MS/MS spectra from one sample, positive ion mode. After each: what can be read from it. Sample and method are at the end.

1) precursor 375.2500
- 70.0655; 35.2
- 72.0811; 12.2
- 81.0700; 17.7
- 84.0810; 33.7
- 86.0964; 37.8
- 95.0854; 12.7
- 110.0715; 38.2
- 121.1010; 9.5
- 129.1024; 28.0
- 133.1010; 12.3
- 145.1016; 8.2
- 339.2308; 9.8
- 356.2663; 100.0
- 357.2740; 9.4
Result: Fragments with one fitting formula: 145.1016 C11H13+, 133.1010 C10H13+, 121.1010 C9H13+, 110.0715 C5H8N3+, 95.0854 C7H11+, 86.0964 C5H12N+, 84.0810 C5H10N+, 81.0700 C6H9+, 72.0811 C4H10N+, 70.0655 C4H8N+. Possible markers: 110.0715 (histidine immonium), 86.0964 (leucine or isoleucine immonium), 84.0810 (lysine or pipecolate immonium). RT 4.3 min.

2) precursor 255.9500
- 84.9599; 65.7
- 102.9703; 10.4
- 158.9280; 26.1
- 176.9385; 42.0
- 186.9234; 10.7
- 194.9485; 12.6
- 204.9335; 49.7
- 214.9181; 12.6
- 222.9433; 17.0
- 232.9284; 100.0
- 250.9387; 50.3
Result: Likely inorganic or metal-containing ion. (p = 0.80). RT 12.0 min.

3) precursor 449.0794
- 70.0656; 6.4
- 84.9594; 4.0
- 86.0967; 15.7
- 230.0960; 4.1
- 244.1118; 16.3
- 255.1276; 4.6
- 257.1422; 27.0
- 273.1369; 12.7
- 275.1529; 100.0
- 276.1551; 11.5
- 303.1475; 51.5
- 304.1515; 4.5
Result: Fragments with one fitting formula: 86.0967 C5H12N+, 70.0656 C4H8N+. Possible markers: 86.0967 (leucine or isoleucine immonium). RT 12.0 min.

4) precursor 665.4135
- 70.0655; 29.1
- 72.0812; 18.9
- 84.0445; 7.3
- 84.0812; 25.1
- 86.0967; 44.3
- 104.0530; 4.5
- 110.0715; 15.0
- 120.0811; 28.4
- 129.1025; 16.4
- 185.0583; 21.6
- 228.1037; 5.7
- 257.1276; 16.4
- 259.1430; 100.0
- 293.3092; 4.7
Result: Fragments with one fitting formula: 120.0811 C8H10N+, 110.0715 C5H8N3+, 86.0967 C5H12N+, 84.0812 C5H10N+, 84.0445 C4H6NO+, 72.0812 C4H10N+, 70.0655 C4H8N+. Possible markers: 120.0811 (phenylalanine immonium), 110.0715 (histidine immonium), 86.0967 (leucine or isoleucine immonium). RT 4.8 min.

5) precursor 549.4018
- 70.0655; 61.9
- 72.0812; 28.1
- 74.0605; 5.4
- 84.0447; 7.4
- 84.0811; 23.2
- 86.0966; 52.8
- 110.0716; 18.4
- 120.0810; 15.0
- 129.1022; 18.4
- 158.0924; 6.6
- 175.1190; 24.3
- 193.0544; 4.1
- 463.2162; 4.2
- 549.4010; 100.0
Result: Best ion formula, uncertain: C30H53N4O5+. (p = 0.72). RT 4.5 min.
Fragment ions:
m/z 70.0655 C4H8N+
m/z 72.0812 C4H10N+
m/z 74.0605 C3H8NO+
m/z 84.0447 C4H6NO+
m/z 84.0811 C5H10N+
m/z 86.0966 C5H12N+
m/z 110.0716 C5H8N3+
m/z 120.0810 C8H10N+
m/z 158.0924 C6H12N3O2+
m/z 175.1190 C6H15N4O2+
m/z 549.4010 precursor
Possible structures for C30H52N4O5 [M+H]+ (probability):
Arg-HDCA, CC(CCC(=O)NC(CCCNC(=N)N)C(=O)O)C1CCC2C3CC(O)C4CC(O)CCC4(C)C3CCC12C (in silico), p=0.07
Arg-DCA, CC(CCC(=O)NC(CCCNC(=N)N)C(=O)O)C1CCC2C3CCC4CC(O)CCC4(C)C3CC(O)C12C, p=0.06
other, p=0.87

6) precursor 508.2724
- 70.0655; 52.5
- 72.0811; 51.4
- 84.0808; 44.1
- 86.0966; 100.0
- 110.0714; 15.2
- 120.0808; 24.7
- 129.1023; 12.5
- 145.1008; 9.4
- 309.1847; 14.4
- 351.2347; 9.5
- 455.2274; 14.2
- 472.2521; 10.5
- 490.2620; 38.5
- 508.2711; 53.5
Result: Neutral losses: H2O to 490.2620, 2 H2O to 472.2521. Fragments with one fitting formula: 145.1008 C11H13+, 120.0808 C8H10N+, 110.0714 C5H8N3+, 86.0966 C5H12N+, 84.0808 C5H10N+, 72.0811 C4H10N+, 70.0655 C4H8N+. Possible markers: 120.0808 (phenylalanine immonium), 110.0714 (histidine immonium), 86.0966 (leucine or isoleucine immonium). RT 4.3 min.

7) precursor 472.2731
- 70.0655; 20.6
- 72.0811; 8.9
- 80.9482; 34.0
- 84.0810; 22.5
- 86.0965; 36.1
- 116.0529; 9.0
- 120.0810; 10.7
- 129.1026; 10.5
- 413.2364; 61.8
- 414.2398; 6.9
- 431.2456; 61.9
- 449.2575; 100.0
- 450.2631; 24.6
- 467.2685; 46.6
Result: Fragments with one fitting formula: 120.0810 C8H10N+, 86.0965 C5H12N+, 84.0810 C5H10N+, 72.0811 C4H10N+, 70.0655 C4H8N+. Possible markers: 86.0965 (leucine or isoleucine immonium), 84.0810 (lysine or pipecolate immonium), 70.0655 (proline immonium). RT 5.1 min.

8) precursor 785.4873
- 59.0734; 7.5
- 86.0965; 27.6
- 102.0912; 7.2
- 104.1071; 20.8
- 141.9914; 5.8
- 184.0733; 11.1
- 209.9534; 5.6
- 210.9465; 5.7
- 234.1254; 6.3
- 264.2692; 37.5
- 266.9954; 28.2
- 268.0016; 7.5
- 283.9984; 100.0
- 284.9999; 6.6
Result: Fragments with one fitting formula: 104.1071 C5H14NO+, 102.0912 C5H12NO+, 86.0965 C5H12N+. Possible markers: 104.1071 (choline). RT 8.8 min.

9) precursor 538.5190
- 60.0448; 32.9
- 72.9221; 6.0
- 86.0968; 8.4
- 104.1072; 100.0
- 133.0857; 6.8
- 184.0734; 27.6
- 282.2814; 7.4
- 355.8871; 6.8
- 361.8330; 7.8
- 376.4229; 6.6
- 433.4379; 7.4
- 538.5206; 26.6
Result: Best ion formula, uncertain: C34H68NO3+. This spectrum alone may not be enough to confirm it. (p = 0.66). RT 8.1 min.
Fragment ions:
m/z 60.0448 C2H6NO+
m/z 86.0968 C5H12N+
m/z 104.1072 C5H14NO+
m/z 538.5206 precursor

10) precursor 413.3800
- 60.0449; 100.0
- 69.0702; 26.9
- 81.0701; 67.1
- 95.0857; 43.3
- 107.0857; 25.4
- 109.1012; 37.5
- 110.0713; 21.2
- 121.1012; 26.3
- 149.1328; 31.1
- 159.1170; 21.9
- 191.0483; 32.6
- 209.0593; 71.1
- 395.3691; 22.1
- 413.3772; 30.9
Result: Neutral losses: H2O to 395.3691. Fragments with one fitting formula: 159.1170 C12H15+, 149.1328 C11H17+, 121.1012 C9H13+, 110.0713 C5H8N3+, 109.1012 C8H13+, 107.0857 C8H11+, 95.0857 C7H11+, 81.0701 C6H9+, 69.0702 C5H9+, 60.0449 C2H6NO+. Possible markers: 110.0713 (histidine immonium). RT 5.1 min.

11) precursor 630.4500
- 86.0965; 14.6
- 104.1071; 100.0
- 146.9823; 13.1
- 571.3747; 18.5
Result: A weak lead: LPC 24:0, C32H66NO7P, [M+Na]+. (p = 0.55). RT 7.7 min.
Fragment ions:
m/z 86.0965 C5H12N+
m/z 104.1071 C5H14NO+
m/z 146.9823 C2H5NaO4P+
m/z 571.3747 C29H57NaO7P+ (C3H9N lost)

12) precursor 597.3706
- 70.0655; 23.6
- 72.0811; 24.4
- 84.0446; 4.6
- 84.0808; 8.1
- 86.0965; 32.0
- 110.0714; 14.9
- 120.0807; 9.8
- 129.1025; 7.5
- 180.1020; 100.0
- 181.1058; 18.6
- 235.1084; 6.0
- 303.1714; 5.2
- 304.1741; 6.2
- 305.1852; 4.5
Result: Fragments with one fitting formula: 120.0807 C8H10N+, 110.0714 C5H8N3+, 86.0965 C5H12N+, 84.0808 C5H10N+, 72.0811 C4H10N+, 70.0655 C4H8N+. Possible markers: 86.0965 (leucine or isoleucine immonium), 70.0655 (proline immonium). RT 5.2 min.

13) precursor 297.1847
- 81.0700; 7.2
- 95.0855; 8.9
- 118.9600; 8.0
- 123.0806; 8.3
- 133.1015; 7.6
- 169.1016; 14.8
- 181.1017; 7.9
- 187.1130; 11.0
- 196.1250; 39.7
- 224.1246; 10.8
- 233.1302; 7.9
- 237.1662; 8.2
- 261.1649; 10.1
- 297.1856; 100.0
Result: Best ion formula, uncertain: C20H25O2+. (p = 0.83). RT 4.6 min.
Fragment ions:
m/z 81.0700 C6H9+
m/z 95.0855 C7H11+
m/z 123.0806 C8H11O+ (C12H14O lost)
m/z 133.1015 C10H13+ (C10H12O2 lost)
m/z 169.1016 C13H13+ (C7H12O2 lost)
m/z 181.1017 C14H13+ (C6H12O2 lost)
m/z 196.1250 C15H16+•
m/z 261.1649 C20H21+ (2 H2O lost)
m/z 297.1856 precursor

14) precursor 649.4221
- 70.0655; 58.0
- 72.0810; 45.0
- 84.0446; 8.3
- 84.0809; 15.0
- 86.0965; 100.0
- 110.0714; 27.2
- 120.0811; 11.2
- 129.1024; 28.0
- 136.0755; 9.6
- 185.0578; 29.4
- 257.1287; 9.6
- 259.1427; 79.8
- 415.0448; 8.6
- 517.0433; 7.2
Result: Fragments with one fitting formula: 136.0755 C8H10NO+, 120.0811 C8H10N+, 110.0714 C5H8N3+, 86.0965 C5H12N+, 84.0809 C5H10N+, 84.0446 C4H6NO+, 72.0810 C4H10N+, 70.0655 C4H8N+. Possible markers: 110.0714 (histidine immonium), 86.0965 (leucine or isoleucine immonium), 70.0655 (proline immonium). RT 5.4 min.

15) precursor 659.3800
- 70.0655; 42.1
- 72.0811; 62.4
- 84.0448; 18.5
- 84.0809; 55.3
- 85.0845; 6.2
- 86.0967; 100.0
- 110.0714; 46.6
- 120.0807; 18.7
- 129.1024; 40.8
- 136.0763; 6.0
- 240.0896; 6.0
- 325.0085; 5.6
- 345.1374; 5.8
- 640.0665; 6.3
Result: Fragments with one fitting formula: 136.0763 C8H10NO+, 120.0807 C8H10N+, 110.0714 C5H8N3+, 86.0967 C5H12N+, 84.0809 C5H10N+, 84.0448 C4H6NO+, 72.0811 C4H10N+, 70.0655 C4H8N+. Possible markers: 120.0807 (phenylalanine immonium), 110.0714 (histidine immonium), 86.0967 (leucine or isoleucine immonium). Tentative formulas, best first: C38H51N4O6+ 0.14. RT 4.7 min.

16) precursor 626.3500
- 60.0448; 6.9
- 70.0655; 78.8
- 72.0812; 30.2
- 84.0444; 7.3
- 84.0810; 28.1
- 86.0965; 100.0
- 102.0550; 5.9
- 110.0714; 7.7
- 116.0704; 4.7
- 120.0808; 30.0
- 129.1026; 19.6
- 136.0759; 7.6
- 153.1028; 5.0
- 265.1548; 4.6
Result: Best ion formula, uncertain: C28H48N7O9+. Another ion of the same compound would help confirm this. (p = 0.50). RT 3.7 min.
Fragment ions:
m/z 60.0448 C2H6NO+
m/z 70.0655 C4H8N+
m/z 72.0812 C4H10N+
m/z 84.0444 C4H6NO+
m/z 84.0810 C5H10N+
m/z 86.0965 C5H12N+
m/z 102.0550 C4H8NO2+
m/z 110.0714 C5H8N3+
m/z 116.0704 C5H10NO2+
m/z 120.0808 C8H10N+
m/z 136.0759 C8H10NO+
m/z 153.1028 C8H13N2O+
m/z 265.1548 C14H21N2O3+

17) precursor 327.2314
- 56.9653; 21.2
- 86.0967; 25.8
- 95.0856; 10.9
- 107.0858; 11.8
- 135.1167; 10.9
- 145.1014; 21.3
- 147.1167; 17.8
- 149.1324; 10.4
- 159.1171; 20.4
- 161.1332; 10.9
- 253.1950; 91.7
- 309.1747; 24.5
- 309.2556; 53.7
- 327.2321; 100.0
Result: Fragments with one fitting formula: 161.1332 C12H17+, 159.1171 C12H15+, 149.1324 C11H17+, 147.1167 C11H15+, 145.1014 C11H13+, 135.1167 C10H15+, 107.0858 C8H11+, 95.0856 C7H11+, 86.0967 C5H12N+. Possible markers: 86.0967 (leucine or isoleucine immonium). RT 4.5 min.

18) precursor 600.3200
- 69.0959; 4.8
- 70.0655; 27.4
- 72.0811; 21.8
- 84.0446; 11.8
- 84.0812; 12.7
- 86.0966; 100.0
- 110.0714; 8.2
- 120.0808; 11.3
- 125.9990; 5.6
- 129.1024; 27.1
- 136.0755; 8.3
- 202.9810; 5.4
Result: Fragments with one fitting formula: 136.0755 C8H10NO+, 120.0808 C8H10N+, 110.0714 C5H8N3+, 86.0966 C5H12N+, 84.0812 C5H10N+, 84.0446 C4H6NO+, 72.0811 C4H10N+, 70.0655 C4H8N+. Possible markers: 86.0966 (leucine or isoleucine immonium), 70.0655 (proline immonium). RT 5.3 min.

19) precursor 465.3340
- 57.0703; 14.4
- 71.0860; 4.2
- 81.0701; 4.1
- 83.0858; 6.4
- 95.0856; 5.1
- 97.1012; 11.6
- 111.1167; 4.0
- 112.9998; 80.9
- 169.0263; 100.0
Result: Tentative formulas, best first: C24H50O6P+ 0.76. If right, neutral C24H49O6P, [M+H]+. Under C24H50O6P+: fragment formulas: 169.0263 C4H10O5P+, 112.9998 CH6O4P+, 111.1167 C8H15+, 97.1012 C7H13+, 95.0856 C7H11+, 83.0858 C6H11+, 81.0701 C6H9+, 71.0860 C5H11+, 57.0703 C4H9+. RT 8.7 min.

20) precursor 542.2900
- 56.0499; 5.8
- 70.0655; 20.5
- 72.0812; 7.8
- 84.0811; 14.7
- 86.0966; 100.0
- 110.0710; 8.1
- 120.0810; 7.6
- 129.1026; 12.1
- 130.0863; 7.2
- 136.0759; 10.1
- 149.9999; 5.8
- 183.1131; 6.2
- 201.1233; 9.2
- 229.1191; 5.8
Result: Fragments with one fitting formula: 136.0759 C8H10NO+, 130.0863 C6H12NO2+, 120.0810 C8H10N+, 110.0710 C5H8N3+, 86.0966 C5H12N+, 84.0811 C5H10N+, 72.0812 C4H10N+, 70.0655 C4H8N+, 56.0499 C3H6N+. Possible markers: 86.0966 (leucine or isoleucine immonium), 70.0655 (proline immonium). Tentative formulas, best first: C26H44N3O7S+ 0.14. RT 3.8 min.

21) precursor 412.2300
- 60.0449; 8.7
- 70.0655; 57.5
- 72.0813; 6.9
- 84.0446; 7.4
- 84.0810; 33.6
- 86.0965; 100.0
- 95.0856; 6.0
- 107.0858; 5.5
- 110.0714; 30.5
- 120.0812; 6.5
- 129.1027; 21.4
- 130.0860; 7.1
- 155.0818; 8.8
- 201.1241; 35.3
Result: Fragments with one fitting formula: 155.0818 C7H11N2O2+, 130.0860 C6H12NO2+, 120.0812 C8H10N+, 110.0714 C5H8N3+, 107.0858 C8H11+, 95.0856 C7H11+, 86.0965 C5H12N+, 84.0810 C5H10N+, 84.0446 C4H6NO+, 72.0813 C4H10N+, 70.0655 C4H8N+, 60.0449 C2H6NO+. Possible markers: 110.0714 (histidine immonium), 86.0965 (leucine or isoleucine immonium), 84.0810 (lysine or pipecolate immonium). RT 4.4 min.

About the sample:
Organism or sample type: Mus musculus
Acquired on: Q Exactive
Preparation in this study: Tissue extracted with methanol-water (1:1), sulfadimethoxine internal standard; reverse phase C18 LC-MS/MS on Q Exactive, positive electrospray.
Extract: methanol-water (1:1)
Method: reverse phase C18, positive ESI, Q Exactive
Title: ABX 3D Mouse Plates 1-16
MassIVE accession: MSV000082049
